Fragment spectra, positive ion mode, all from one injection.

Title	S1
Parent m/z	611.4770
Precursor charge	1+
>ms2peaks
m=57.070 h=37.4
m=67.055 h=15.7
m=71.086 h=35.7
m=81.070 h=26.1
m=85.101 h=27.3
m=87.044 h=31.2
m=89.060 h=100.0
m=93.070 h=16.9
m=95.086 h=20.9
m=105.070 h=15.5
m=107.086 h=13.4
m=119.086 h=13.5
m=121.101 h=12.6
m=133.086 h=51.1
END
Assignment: Ion C32H67O10+, likely [M+H]+ of C32H66O10; structure open. Class: Organooxygen compounds. A better scan would help confirm this. Eluted at 4.9 min.
Peak formulas, by exact mass: 57.070: C4H9+ | 67.055: C5H7+ | 71.086: C5H11+ | 81.070: C6H9+ | 85.101: C6H13+ | 87.044: C4H7O2+ | 89.060: C4H9O2+ | 93.070: C7H9+ | 95.086: C7H11+ | 105.070: C8H9+ | 107.086: C8H11+ | 119.086: C9H11+ | 121.101: C9H13+ | 133.086: C6H13O3+
Ranked candidates for C32H66O10 [M+H]+: CCCCCCCCCCCCCCOCCOCCOCCOCCOCCOCCOCCOCCOCCO (45%) | other (55%)

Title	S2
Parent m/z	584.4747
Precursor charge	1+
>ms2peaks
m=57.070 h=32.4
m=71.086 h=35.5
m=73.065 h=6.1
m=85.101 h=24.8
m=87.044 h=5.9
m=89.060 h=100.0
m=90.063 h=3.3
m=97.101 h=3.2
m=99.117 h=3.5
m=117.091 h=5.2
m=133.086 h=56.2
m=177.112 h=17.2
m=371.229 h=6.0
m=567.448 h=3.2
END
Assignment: Tentatively CCCCCCCCCCCCCCOCCOCCOCCOCCOCCOCCOCCOCCO or a related isomer (C30H62O9, [M+NH4]+). Eluted at 4.9 min.
Peak formulas, by exact mass: 57.070: C4H9+ | 71.086: C5H11+ | 73.065: C4H9O+ | 85.101: C6H13+ | 87.044: C4H7O2+ | 89.060: C4H9O2+ | 117.091: C6H13O2+ | 133.086: C6H13O3+ | 177.112: C8H17O4+ | 371.229: C16H35O9+
Ranked candidates for C30H62O9 [M+NH4]+: CCCCCCCCCCCCCCOCCOCCOCCOCCOCCOCCOCCOCCO (51%) | other (49%)

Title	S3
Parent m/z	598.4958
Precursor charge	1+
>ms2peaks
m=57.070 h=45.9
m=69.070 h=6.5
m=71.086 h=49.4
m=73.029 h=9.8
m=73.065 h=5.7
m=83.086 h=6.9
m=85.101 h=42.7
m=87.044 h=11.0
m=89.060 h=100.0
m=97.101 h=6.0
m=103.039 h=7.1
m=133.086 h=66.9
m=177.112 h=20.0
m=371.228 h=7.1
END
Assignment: Fragments with one fitting formula: 103.039 C4H7O3+, 97.101 C7H13+, 89.060 C4H9O2+, 87.044 C4H7O2+, 85.101 C6H13+, 83.086 C6H11+, 73.029 C3H5O2+, 71.086 C5H11+, 69.070 C5H9+, 57.070 C4H9+. Formula: undetermined. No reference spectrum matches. Eluted at 4.9 min.

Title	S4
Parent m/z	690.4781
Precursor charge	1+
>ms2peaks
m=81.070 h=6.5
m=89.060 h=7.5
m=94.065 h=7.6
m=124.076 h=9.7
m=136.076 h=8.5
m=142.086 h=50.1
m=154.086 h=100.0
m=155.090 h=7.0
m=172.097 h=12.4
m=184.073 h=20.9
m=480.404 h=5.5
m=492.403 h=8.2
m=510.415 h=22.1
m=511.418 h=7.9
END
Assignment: Best ion formula, uncertain: C34H69NNaO11+. This ion alone may not settle the call. Eluted at 4.9 min.
Peak formulas, by exact mass: 81.070: C6H9+ | 89.060: C4H9O2+ | 94.065: C6H8N+ | 124.076: C7H10NO+ | 136.076: C8H10NO+ | 142.086: C7H12NO2+ | 154.086: C8H12NO2+ | 172.097: C8H14NO3+ | 480.404: C27H55NNaO4+ | 492.403: C28H55NNaO4+ (C6H14O7 lost) | 510.415: C28H57NNaO5+ (C6H12O6 lost)

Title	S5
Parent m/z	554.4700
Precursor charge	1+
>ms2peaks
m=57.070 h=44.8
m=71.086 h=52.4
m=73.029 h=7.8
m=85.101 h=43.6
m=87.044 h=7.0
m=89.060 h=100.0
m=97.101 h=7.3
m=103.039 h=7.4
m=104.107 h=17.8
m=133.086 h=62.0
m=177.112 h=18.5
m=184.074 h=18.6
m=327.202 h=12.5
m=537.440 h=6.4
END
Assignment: Fragments with one fitting formula: 104.107 C5H14NO+, 103.039 C4H7O3+, 97.101 C7H13+, 89.060 C4H9O2+, 87.044 C4H7O2+, 85.101 C6H13+, 73.029 C3H5O2+, 71.086 C5H11+, 57.070 C4H9+. Formula: undetermined. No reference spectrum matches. Eluted at 4.9 min.

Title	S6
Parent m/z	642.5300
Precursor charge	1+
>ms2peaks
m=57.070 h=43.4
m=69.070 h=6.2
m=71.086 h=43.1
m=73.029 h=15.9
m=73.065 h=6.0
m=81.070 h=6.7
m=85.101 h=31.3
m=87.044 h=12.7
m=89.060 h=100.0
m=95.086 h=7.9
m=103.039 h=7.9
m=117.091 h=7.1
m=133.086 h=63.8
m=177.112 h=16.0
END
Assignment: Fragments with one fitting formula: 103.039 C4H7O3+, 95.086 C7H11+, 89.060 C4H9O2+, 87.044 C4H7O2+, 85.101 C6H13+, 81.070 C6H9+, 73.029 C3H5O2+, 71.086 C5H11+, 69.070 C5H9+, 57.070 C4H9+. Formula: undetermined. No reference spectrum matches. Eluted at 5.0 min.

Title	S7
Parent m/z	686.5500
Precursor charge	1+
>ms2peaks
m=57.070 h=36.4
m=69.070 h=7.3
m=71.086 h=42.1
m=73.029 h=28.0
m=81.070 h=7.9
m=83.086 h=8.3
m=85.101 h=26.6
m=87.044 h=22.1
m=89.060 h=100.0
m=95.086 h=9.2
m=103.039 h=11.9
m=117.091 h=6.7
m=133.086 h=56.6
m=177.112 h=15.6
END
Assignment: Fragments with one fitting formula: 103.039 C4H7O3+, 95.086 C7H11+, 89.060 C4H9O2+, 87.044 C4H7O2+, 85.101 C6H13+, 83.086 C6H11+, 81.070 C6H9+, 73.029 C3H5O2+, 71.086 C5H11+, 69.070 C5H9+, 57.070 C4H9+. Formula: undetermined. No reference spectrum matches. Eluted at 5.0 min.

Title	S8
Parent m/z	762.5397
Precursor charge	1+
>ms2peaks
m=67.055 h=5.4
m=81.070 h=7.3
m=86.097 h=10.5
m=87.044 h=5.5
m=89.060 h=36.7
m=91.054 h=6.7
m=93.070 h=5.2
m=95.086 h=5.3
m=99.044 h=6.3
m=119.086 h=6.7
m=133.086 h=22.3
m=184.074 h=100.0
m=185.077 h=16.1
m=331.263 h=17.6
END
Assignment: Best ion formula, uncertain: C42H78NNaO7P+. This ion alone may not settle the call. Eluted at 5.0 min.
Peak formulas, by exact mass: 67.055: C5H7+ | 81.070: C6H9+ | 86.097: C5H12N+ | 87.044: C4H7O2+ | 91.054: C7H7+ | 93.070: C7H9+ | 95.086: C7H11+ | 99.044: C5H7O2+ | 119.086: C9H11+

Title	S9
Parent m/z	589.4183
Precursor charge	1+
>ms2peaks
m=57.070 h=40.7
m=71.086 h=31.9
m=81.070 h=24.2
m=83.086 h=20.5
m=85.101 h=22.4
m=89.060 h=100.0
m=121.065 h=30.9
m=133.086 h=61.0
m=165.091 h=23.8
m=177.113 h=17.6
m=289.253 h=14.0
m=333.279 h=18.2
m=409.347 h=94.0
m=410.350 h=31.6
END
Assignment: Fragments with one fitting formula: 89.060 C4H9O2+, 85.101 C6H13+, 83.086 C6H11+, 81.070 C6H9+, 71.086 C5H11+, 57.070 C4H9+. Formula: undetermined. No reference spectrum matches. Eluted at 5.0 min.

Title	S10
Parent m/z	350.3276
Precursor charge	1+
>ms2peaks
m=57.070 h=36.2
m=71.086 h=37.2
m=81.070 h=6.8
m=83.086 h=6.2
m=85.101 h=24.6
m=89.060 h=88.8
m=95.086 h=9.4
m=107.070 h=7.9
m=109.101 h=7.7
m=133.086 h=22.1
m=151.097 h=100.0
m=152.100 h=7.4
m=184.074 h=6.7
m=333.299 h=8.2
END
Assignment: Tentatively 2-[2-(2-tridecoxyethoxy)ethoxy]ethanol, CCCCCCCCCCCCCOCCOCCOCCO or a related isomer (C19H40O4, [M+NH4]+). Class: Organooxygen compounds. Eluted at 5.0 min.
Peak formulas, by exact mass: 57.070: C4H9+ | 71.086: C5H11+ | 81.070: C6H9+ | 83.086: C6H11+ | 85.101: C6H13+ | 95.086: C7H11+ | 107.070: C4H11O3+ | 109.101: C8H13+ | 151.097: C6H15O4+ (C13H29N lost) | 333.299: C19H41O4+ (NH3 lost)
Ranked candidates for C19H40O4 [M+NH4]+: 2-[2-(2-tridecoxyethoxy)ethoxy]ethanol, CCCCCCCCCCCCCOCCOCCOCCO (56%) | 2-[2-[2-(11-methyldodecoxy)ethoxy]ethoxy]ethanol, CC(C)CCCCCCCCCCOCCOCCOCCO (7%) | other (37%)

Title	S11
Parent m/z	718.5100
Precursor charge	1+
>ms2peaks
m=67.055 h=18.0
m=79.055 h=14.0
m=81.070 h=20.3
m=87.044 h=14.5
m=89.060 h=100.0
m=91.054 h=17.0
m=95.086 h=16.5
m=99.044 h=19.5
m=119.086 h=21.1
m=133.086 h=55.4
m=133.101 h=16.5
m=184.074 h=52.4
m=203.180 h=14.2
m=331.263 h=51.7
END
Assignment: Fragments with one fitting formula: 133.101 C10H13+, 119.086 C9H11+, 95.086 C7H11+, 91.054 C7H7+, 89.060 C4H9O2+, 87.044 C4H7O2+, 81.070 C6H9+, 79.055 C6H7+, 67.055 C5H7+. Formula: undetermined. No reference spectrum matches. Eluted at 5.0 min.

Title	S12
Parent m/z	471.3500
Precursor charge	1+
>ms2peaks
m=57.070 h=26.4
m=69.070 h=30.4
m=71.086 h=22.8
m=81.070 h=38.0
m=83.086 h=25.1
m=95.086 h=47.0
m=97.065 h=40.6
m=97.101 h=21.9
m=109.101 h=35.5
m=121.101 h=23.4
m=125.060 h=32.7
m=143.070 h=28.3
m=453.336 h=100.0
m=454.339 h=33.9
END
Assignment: Best ion formula, uncertain: C30H47O4+. A better scan would help confirm this. Eluted at 5.0 min.
Peak formulas, by exact mass: 57.070: C4H9+ | 69.070: C5H9+ | 71.086: C5H11+ | 81.070: C6H9+ | 83.086: C6H11+ | 95.086: C7H11+ | 97.065: C6H9O+ | 97.101: C7H13+ | 109.101: C8H13+ | 121.101: C9H13+ | 125.060: C7H9O2+ | 143.070: C7H11O3+ | 453.336: C30H45O3+ (H2O lost)

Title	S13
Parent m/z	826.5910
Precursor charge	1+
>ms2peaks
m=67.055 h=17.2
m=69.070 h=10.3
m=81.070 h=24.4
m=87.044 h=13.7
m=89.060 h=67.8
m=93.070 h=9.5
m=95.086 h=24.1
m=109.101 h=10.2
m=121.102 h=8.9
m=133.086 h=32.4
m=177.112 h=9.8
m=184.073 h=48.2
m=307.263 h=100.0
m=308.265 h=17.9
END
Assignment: Fragments with one fitting formula: 121.102 C9H13+, 109.101 C8H13+, 95.086 C7H11+, 93.070 C7H9+, 89.060 C4H9O2+, 87.044 C4H7O2+, 81.070 C6H9+, 69.070 C5H9+, 67.055 C5H7+. Formula: undetermined. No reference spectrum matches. Eluted at 5.0 min.

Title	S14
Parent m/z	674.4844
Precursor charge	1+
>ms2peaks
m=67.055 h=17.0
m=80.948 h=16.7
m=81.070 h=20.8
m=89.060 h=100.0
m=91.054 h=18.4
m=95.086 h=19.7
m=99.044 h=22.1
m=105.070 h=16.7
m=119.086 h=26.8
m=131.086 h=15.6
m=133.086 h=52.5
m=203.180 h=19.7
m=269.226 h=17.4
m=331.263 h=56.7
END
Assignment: Fragments with one fitting formula: 131.086 C10H11+, 119.086 C9H11+, 105.070 C8H9+, 95.086 C7H11+, 91.054 C7H7+, 89.060 C4H9O2+, 81.070 C6H9+, 67.055 C5H7+. Ranked ion formulas (unconfirmed): C36H68NO10+ (96% of fragment height). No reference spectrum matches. Eluted at 5.0 min.

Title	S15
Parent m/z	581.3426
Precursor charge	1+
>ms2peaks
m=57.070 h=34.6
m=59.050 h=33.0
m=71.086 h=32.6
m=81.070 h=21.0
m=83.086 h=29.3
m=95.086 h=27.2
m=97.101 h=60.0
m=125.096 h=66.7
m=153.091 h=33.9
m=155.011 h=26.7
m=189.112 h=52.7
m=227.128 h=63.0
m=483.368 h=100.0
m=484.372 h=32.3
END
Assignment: Probably PA 25:1;O2, C28H53O10P, as [M+H]+. Eluted at 5.0 min.
Peak formulas, by exact mass: 57.070: C4H9+ | 59.050: C3H7O+ | 71.086: C5H11+ | 81.070: C6H9+ | 83.086: C6H11+ | 95.086: C7H11+ | 97.101: C7H13+ | 125.096: C8H13O+ | 153.091: C9H13O2+ | 155.011: C3H8O5P+ | 189.112: C9H17O4+ | 227.128: C12H19O4+ | 483.368: C28H51O6+ (H3PO4 lost)

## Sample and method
Sample origin: Homo sapiens
Acquired on: Q Exactive
Study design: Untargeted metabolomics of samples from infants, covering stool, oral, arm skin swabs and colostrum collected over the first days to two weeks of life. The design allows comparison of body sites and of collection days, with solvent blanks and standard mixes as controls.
This injection: material: feces; extract: ethanol-water (9:1); time: day 2; method: C18 reverse phase, positive ESI, Q Exactive
